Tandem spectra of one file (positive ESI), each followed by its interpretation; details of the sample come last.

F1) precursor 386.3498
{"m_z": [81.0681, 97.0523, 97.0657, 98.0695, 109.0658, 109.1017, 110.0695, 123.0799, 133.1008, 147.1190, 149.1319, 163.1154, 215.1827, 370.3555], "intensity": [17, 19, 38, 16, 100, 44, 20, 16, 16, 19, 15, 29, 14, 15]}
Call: Low-mass fragments fit 133.1008 C10H13+, 109.1017 C8H13+, 109.0658 C7H9O+, 97.0657 C6H9O+. Retention time: 379 s.

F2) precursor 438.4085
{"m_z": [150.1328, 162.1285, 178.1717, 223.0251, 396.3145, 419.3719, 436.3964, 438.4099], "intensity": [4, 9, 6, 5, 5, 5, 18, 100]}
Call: Low-mass fragments fit 162.1285 C11H16N+. Formula candidates: C31H52N+ (52% of fragment height). Top candidate: [M+H]+ of C31H51N. Retention time: 418 s.

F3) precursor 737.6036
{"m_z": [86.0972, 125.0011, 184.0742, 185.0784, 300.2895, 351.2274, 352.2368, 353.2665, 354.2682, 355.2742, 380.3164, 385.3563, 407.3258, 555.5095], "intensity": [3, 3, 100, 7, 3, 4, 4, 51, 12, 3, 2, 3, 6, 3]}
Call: Formula candidates: C43H81N2O7+ (82% of fragment height). Retention time: 329 s.

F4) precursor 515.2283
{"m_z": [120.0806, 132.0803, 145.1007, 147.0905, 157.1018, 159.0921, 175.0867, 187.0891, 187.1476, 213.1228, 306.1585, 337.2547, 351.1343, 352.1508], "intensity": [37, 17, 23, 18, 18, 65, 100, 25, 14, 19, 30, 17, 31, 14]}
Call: Low-mass fragments fit 157.1018 C12H13+, 145.1007 C11H13+, 132.0803 C9H10N+, 120.0806 C8H10N+. Possible markers: 120.0806 (phenylalanine immonium). Retention time: 133 s.

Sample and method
Species: Mus musculus
Acquired on: impact
Genotype: ApoE knockout
Material: feces
Data set: ApoE-Knockout Mice Hypoxia Antibiotics
Repository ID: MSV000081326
